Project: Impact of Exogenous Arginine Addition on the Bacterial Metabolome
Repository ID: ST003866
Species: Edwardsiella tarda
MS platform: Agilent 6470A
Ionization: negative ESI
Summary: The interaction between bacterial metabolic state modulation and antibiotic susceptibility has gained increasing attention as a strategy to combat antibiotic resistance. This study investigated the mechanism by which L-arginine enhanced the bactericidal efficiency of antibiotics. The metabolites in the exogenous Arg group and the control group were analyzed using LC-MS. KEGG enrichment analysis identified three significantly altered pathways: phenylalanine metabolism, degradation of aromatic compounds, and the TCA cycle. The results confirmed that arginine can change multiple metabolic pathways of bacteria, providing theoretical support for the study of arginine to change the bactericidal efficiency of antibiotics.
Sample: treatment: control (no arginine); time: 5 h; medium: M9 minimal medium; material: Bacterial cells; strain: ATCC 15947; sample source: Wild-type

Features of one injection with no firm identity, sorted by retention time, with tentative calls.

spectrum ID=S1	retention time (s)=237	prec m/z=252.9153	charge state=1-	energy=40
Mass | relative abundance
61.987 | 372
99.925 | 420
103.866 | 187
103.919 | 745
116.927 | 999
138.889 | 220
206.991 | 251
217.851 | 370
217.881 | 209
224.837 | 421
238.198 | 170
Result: Reads as inorganic or metal-containing ion. The spectrum may be mixed.

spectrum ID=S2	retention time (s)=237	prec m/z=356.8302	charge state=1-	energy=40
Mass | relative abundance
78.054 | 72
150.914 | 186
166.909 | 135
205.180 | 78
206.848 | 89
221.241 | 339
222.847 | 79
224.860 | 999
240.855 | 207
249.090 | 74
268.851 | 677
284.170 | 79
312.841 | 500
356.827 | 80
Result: Reads as inorganic or metal-containing ion.

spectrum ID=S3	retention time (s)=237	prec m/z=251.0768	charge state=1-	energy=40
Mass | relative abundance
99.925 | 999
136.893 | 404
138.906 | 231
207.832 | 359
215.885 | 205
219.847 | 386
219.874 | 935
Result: Reads as inorganic or metal-containing ion.

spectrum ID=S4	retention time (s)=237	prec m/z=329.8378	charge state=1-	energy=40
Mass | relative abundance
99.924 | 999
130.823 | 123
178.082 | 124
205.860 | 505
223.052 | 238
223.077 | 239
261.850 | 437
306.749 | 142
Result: Reads as inorganic or metal-containing ion.

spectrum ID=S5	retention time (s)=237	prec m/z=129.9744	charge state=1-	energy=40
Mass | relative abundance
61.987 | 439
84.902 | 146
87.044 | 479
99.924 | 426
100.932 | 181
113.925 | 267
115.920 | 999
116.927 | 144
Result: Reads as inorganic or metal-containing ion. The spectrum may be mixed.

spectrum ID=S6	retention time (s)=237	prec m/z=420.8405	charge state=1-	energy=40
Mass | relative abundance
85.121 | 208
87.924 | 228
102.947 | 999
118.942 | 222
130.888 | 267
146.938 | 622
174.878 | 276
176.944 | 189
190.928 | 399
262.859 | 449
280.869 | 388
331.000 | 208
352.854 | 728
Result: Reads as inorganic or metal-containing ion.

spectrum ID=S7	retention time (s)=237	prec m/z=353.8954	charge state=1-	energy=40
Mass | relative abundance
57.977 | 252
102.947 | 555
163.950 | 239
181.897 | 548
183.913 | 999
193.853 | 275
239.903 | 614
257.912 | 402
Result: Reads as inorganic or metal-containing ion.

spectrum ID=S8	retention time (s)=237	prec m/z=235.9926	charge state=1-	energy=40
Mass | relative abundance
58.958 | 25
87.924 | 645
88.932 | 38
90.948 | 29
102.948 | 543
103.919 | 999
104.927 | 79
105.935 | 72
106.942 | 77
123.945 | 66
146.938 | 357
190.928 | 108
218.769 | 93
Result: Reads as inorganic or metal-containing ion. The spectrum may be mixed.

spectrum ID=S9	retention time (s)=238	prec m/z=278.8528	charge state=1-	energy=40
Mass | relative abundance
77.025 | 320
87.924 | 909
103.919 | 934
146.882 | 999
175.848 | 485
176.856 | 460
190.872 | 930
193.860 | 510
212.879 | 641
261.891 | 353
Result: Reads as inorganic or metal-containing ion. The spectrum may be mixed.

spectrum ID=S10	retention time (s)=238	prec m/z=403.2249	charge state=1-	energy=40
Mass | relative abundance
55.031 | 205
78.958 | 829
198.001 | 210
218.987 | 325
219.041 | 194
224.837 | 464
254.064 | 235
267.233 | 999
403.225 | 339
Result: Ion formula probably C20H36O6P-. Likely class: Glycerophospholipids. The spectrum may be mixed.
Peak assignments: m/z 403.225 precursor | m/z 267.233 C17H31O2- | m/z 219.041 C8H12O5P- | m/z 78.958 O3P-
Possible structures for C20H37O6P [M-H]- (probability): CCCCCCC1CC1CCCCCCCC(=O)OCC1COP(=O)(O)O1: 0.21 | CCCCCCCC=CCCCCCCCC(=O)OCC1COP(=O)(O)O1 (in silico): 0.08 | other: 0.71

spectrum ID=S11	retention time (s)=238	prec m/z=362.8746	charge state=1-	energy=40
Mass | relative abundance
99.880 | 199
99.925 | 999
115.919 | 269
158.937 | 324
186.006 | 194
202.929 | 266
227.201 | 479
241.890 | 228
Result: Reads as inorganic or metal-containing ion.

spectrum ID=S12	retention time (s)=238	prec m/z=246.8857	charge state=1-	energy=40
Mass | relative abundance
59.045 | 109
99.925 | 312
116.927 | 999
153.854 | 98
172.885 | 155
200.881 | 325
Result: Reads as inorganic or metal-containing ion.

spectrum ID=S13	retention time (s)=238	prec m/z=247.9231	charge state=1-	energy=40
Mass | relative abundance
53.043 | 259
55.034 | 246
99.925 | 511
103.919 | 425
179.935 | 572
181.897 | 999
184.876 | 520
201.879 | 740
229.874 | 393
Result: Reads as inorganic or metal-containing ion. The spectrum may be mixed.

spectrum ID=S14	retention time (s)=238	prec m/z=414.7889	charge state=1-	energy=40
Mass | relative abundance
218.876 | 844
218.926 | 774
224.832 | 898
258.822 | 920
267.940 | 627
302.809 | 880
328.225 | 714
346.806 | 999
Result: Reads as inorganic or metal-containing ion.

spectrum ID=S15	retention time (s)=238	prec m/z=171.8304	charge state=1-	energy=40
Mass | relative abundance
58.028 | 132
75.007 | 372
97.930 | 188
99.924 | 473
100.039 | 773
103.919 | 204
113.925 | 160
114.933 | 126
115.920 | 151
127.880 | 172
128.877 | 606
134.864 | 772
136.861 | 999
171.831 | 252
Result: Reads as inorganic or metal-containing ion. The spectrum may be mixed.

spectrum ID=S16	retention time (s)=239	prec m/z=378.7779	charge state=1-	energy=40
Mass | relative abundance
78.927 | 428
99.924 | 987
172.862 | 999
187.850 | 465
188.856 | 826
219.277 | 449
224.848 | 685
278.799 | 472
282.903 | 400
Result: Reads as inorganic or metal-containing ion.

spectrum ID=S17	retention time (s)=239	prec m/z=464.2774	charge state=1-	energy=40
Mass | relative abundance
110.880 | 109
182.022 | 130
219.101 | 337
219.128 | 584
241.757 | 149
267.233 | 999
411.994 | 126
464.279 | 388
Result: Likely the lipid LPE 17:1 (C22H44NO7P, [M-H]-).
Peak assignments: m/z 464.279 precursor | m/z 267.233 C17H31O2- | m/z 219.101 C13H15O3- | m/z 182.022 C4H9NO5P-

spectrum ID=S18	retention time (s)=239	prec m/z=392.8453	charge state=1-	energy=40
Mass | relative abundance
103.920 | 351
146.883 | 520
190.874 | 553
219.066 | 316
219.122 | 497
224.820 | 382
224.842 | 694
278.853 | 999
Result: Reads as inorganic or metal-containing ion.

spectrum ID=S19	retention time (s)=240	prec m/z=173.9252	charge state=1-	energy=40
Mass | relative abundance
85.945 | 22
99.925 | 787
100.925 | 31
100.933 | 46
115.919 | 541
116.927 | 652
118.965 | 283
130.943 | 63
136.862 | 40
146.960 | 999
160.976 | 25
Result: Reads as inorganic or metal-containing ion.

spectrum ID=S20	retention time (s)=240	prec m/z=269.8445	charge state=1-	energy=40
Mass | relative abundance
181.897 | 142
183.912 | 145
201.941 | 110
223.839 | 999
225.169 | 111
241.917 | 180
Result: Reads as inorganic or metal-containing ion. The spectrum may be mixed.

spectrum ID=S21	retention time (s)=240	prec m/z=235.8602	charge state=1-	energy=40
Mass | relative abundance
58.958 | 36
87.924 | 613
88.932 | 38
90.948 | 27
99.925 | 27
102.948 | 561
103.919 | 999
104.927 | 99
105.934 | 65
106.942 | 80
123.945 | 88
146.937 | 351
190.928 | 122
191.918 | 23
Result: Reads as inorganic or metal-containing ion. The spectrum may be mixed.

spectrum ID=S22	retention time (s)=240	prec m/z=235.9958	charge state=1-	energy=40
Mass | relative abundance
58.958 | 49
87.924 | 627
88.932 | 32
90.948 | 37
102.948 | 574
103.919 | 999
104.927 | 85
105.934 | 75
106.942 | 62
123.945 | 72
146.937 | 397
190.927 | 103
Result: Reads as inorganic or metal-containing ion. The spectrum may be mixed.

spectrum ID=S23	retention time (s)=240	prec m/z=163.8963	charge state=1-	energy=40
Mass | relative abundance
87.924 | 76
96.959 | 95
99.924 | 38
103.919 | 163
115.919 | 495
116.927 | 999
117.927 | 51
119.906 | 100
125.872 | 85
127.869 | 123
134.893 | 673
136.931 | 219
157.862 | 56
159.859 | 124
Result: Reads as inorganic or metal-containing ion.

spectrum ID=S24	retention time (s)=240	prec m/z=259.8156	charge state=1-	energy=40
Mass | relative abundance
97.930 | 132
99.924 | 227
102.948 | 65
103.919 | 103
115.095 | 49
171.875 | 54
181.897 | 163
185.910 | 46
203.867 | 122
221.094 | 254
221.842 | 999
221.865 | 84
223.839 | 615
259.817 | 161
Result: Reads as inorganic or metal-containing ion. This scan alone may not settle the call.

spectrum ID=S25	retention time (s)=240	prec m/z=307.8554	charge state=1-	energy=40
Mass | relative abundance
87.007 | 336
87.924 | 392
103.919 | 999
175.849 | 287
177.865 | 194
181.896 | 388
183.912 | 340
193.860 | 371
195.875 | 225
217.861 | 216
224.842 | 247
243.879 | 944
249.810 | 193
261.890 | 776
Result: Reads as inorganic or metal-containing ion.

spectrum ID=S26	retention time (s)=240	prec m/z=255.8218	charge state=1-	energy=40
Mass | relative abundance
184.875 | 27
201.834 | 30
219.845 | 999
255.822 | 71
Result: Reads as inorganic or metal-containing ion.

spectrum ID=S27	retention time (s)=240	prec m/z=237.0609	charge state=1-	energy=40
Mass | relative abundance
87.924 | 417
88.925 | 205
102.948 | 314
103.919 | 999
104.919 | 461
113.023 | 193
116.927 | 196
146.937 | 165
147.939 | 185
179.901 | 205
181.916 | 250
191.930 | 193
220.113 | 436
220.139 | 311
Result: Reads as inorganic or metal-containing ion. The spectrum may be mixed.

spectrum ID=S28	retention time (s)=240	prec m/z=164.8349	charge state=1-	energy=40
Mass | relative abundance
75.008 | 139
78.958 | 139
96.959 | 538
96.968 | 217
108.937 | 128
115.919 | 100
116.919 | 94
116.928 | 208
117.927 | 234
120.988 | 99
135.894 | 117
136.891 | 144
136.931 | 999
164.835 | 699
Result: Reads as inorganic or metal-containing ion. The spectrum may be mixed.

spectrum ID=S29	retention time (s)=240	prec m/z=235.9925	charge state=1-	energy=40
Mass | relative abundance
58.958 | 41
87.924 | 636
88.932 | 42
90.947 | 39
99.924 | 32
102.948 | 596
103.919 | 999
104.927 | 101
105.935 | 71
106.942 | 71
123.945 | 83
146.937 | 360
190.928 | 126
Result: Reads as inorganic or metal-containing ion. The spectrum may be mixed.
